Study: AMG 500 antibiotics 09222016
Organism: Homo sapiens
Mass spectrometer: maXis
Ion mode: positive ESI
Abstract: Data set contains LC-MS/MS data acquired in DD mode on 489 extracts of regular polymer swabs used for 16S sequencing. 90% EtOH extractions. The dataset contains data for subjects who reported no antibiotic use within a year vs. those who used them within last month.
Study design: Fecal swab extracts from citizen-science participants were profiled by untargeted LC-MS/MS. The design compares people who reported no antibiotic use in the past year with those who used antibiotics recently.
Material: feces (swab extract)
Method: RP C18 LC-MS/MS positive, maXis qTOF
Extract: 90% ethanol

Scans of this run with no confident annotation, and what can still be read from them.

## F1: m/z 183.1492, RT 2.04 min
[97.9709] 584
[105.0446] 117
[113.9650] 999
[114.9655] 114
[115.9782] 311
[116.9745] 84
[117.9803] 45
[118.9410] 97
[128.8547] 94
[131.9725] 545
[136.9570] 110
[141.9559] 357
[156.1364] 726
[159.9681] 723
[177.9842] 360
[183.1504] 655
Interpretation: Ion formula C10H19N2O+; adduct and structure open. This scan alone may not settle the call. Some main peaks are unassigned, so the spectrum may be mixed.

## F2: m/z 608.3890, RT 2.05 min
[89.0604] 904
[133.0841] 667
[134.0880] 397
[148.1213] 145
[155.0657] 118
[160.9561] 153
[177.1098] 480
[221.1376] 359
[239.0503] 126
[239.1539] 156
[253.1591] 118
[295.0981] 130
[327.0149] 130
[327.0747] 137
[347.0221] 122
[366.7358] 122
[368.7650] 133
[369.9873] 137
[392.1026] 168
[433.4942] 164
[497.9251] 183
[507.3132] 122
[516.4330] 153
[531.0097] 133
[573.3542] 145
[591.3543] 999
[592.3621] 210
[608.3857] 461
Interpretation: Ion formula C26H58NO14+; adduct and structure open. This scan alone may not settle the call.

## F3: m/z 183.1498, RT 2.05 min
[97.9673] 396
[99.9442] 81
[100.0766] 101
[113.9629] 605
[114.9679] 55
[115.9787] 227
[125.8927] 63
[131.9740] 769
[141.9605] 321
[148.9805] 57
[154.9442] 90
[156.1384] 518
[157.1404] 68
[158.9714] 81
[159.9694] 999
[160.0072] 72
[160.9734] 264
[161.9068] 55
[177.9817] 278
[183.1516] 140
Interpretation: Neutral losses: HCN to 156.1384. Best ion formula, uncertain: C10H19N2O+. This scan alone may not settle the call. Some main peaks are unassigned, so the spectrum may be mixed.

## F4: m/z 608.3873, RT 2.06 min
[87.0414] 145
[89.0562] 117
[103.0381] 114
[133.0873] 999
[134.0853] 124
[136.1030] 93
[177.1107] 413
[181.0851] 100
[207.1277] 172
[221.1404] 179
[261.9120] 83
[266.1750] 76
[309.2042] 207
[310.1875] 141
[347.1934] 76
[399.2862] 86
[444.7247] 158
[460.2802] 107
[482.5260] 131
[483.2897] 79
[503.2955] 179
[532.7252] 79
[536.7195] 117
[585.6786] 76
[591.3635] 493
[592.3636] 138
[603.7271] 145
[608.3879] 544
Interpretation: Assigned ions: 309.2042 C18H29O4+, 266.1750 C15H24NO3+, 181.0851 C10H13O3+, 103.0381 C4H7O3+. Best ion formula, uncertain: C26H58NO14+.

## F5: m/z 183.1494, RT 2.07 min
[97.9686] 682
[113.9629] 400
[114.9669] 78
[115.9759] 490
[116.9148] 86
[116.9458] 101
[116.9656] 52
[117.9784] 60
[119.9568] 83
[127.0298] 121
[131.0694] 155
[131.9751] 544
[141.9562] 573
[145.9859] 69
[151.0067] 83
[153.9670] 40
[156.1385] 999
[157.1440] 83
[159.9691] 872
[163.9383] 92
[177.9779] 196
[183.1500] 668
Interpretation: Neutral losses: HCN to 156.1385. Likely formula C10H18N2O ([M+H]+, ion C10H19N2O+). Some main peaks are unassigned, so the spectrum may be mixed.

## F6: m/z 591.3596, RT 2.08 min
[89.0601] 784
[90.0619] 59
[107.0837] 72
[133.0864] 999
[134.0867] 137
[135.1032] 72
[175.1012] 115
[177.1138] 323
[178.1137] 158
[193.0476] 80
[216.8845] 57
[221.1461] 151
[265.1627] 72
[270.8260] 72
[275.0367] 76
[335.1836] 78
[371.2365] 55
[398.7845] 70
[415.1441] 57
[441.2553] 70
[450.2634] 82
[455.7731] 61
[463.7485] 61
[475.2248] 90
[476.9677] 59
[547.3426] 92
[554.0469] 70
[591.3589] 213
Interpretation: Fragments: 133.0864 C6H13O3+, 89.0601 C4H9O2+. Likely HO-PEG13-OH, OCCOCCOCCOCCOCCOCCOCCOCCOCCOCCOCCOCCOCCO (C26H54O14, [M+H]+). Likely class: Organooxygen compounds.
Candidates for C26H54O14 [M+H]+, with the chance of each: HO-PEG13-OH, OCCOCCOCCOCCOCCOCCOCCOCCOCCOCCOCCOCCOCCO, p=0.85; not listed, p=0.15

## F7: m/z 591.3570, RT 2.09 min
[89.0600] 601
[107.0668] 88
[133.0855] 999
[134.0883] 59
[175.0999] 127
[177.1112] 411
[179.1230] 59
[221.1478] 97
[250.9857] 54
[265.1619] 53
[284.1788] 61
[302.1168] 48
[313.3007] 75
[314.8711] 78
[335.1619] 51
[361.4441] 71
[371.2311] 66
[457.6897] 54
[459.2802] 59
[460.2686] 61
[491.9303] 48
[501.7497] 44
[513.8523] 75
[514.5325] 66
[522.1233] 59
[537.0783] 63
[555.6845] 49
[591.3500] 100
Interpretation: Assigned ions: 459.2802 C20H43O11+, 177.1112 C8H17O4+, 133.0855 C6H13O3+, 89.0600 C4H9O2+. Likely HO-PEG13-OH, OCCOCCOCCOCCOCCOCCOCCOCCOCCOCCOCCOCCOCCO (C26H54O14, [M+H]+). Likely class: Organooxygen compounds.
Candidates for C26H54O14 [M+H]+, with the chance of each: HO-PEG13-OH, OCCOCCOCCOCCOCCOCCOCCOCCOCCOCCOCCOCCOCCO, p=0.83; not listed, p=0.17

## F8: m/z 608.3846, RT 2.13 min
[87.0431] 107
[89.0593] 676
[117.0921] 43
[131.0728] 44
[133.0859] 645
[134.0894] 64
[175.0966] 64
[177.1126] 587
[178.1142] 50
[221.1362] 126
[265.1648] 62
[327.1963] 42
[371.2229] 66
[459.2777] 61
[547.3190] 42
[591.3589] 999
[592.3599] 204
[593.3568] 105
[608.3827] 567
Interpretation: Neutral losses: NH3 to 591.3589. Likely HO-PEG13-OH, OCCOCCOCCOCCOCCOCCOCCOCCOCCOCCOCCOCCOCCO (C26H54O14, [M+NH4]+). Likely class: Organooxygen compounds.
Candidates for C26H54O14 [M+NH4]+, with the chance of each: HO-PEG13-OH, OCCOCCOCCOCCOCCOCCOCCOCCOCCOCCOCCOCCOCCO, p=0.85; not listed, p=0.15

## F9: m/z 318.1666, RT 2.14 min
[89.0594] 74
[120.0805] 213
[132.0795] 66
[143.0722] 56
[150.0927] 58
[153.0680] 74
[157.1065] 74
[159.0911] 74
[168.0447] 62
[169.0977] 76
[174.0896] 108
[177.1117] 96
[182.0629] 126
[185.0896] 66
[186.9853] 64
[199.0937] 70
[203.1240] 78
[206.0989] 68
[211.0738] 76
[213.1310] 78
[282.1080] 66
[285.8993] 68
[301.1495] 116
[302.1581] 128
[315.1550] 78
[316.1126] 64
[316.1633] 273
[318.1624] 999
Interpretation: By mass alone: 159.0911 C10H11N2+, 120.0805 C8H10N+, 89.0594 C4H9O2+.

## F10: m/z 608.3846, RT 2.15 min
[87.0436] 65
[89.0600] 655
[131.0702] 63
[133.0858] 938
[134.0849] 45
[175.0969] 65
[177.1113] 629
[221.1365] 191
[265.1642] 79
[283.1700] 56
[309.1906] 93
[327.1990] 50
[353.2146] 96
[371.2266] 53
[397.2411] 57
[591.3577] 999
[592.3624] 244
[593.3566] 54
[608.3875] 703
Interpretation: Neutral losses: NH3 to 591.3577. Fragments: 591.3577 C26H55O14+, 309.1906 C14H29O7+, 265.1642 C12H25O6+, 177.1113 C8H17O4+, 133.0858 C6H13O3+, 89.0600 C4H9O2+. Likely HO-PEG13-OH, OCCOCCOCCOCCOCCOCCOCCOCCOCCOCCOCCOCCOCCO (C26H54O14, [M+NH4]+). Likely class: Organooxygen compounds.
Candidates for C26H54O14 [M+NH4]+, with the chance of each: HO-PEG13-OH, OCCOCCOCCOCCOCCOCCOCCOCCOCCOCCOCCOCCOCCO, p=0.86; not listed, p=0.14

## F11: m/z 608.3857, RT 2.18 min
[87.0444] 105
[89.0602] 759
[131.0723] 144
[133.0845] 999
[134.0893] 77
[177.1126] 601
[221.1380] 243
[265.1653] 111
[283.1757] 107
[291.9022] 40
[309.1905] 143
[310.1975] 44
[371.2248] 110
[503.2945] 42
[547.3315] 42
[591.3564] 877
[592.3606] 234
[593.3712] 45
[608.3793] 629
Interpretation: By mass alone: 89.0602 C4H9O2+, 87.0444 C4H7O2+.

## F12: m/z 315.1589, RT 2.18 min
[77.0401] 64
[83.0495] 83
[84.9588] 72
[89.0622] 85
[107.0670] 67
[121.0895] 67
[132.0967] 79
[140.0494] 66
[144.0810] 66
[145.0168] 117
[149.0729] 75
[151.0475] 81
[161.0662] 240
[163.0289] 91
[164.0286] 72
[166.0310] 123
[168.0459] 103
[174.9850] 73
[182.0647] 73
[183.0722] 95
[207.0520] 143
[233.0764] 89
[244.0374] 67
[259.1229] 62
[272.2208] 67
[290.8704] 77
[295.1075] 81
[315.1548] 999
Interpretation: By mass alone: 144.0810 C10H10N+, 83.0495 C5H7O+.

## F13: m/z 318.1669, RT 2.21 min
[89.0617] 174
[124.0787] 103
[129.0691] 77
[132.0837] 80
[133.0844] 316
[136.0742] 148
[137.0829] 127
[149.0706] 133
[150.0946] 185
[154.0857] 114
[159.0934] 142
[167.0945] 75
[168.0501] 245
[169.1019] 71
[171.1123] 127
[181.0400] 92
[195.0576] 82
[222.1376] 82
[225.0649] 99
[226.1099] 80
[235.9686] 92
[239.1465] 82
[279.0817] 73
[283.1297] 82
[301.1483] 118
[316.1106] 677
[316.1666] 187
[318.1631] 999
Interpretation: Neutral losses: H2O + NH3 to 283.1297.

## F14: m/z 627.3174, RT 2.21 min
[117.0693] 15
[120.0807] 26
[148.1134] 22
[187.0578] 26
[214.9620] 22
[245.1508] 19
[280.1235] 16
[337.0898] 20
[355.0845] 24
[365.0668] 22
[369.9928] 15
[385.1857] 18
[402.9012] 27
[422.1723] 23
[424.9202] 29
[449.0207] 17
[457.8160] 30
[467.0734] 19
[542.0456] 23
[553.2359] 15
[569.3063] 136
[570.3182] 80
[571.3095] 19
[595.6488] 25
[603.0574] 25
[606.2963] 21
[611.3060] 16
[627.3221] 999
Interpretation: By mass alone: 120.0807 C8H10N+, 117.0693 C9H9+.

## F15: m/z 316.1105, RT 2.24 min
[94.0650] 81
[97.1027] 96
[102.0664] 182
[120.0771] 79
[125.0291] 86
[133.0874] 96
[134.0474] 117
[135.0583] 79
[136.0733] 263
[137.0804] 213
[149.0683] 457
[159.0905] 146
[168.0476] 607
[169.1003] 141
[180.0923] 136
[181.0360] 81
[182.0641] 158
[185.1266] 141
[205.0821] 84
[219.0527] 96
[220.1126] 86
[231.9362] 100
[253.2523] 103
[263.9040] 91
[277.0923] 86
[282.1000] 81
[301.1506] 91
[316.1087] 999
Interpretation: By mass alone: 169.1003 C13H13+, 94.0650 C6H8N+.

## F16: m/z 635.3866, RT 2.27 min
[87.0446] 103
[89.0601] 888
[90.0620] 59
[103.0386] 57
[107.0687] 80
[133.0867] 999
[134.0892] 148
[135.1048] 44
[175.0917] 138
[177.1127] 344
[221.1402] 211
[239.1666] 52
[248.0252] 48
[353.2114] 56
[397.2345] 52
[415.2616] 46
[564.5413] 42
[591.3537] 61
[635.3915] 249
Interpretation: [M+H]+ of C28H58O15; best candidate, uncertain: HO-PEG14-OH, OCCOCCOCCOCCOCCOCCOCCOCCOCCOCCOCCOCCOCCOCCO. Likely class: Organooxygen compounds.
Candidates for C28H58O15 [M+H]+, with the chance of each: HO-PEG14-OH, OCCOCCOCCOCCOCCOCCOCCOCCOCCOCCOCCOCCOCCOCCO, p=0.65; not listed, p=0.35

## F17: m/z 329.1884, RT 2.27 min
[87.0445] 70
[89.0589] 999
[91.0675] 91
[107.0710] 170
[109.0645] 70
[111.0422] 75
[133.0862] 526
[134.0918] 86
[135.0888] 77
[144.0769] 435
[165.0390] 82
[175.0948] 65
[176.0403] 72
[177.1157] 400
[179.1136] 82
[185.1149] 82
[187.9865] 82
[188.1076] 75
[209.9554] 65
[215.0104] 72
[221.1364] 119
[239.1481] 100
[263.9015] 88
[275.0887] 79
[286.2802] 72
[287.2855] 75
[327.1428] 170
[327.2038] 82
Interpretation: By mass alone: 133.0862 C6H13O3+, 107.0710 C4H11O3+, 89.0589 C4H9O2+.

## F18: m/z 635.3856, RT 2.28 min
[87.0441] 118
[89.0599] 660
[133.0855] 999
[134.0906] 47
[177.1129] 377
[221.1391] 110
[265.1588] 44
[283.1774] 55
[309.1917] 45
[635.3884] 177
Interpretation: [M+H]+ of C28H58O15; best candidate, uncertain: HO-PEG14-OH, OCCOCCOCCOCCOCCOCCOCCOCCOCCOCCOCCOCCOCCOCCO. Likely class: Organooxygen compounds.
Candidates for C28H58O15 [M+H]+, with the chance of each: HO-PEG14-OH, OCCOCCOCCOCCOCCOCCOCCOCCOCCOCCOCCOCCOCCOCCO, p=0.68; not listed, p=0.32

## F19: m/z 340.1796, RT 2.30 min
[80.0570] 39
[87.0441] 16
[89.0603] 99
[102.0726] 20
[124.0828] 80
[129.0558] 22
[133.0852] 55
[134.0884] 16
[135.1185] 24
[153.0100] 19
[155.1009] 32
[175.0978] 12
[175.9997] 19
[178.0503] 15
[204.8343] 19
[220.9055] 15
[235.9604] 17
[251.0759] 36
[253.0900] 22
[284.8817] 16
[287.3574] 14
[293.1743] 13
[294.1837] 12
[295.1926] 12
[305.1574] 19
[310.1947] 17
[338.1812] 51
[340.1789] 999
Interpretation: By mass alone: 89.0603 C4H9O2+, 87.0441 C4H7O2+.
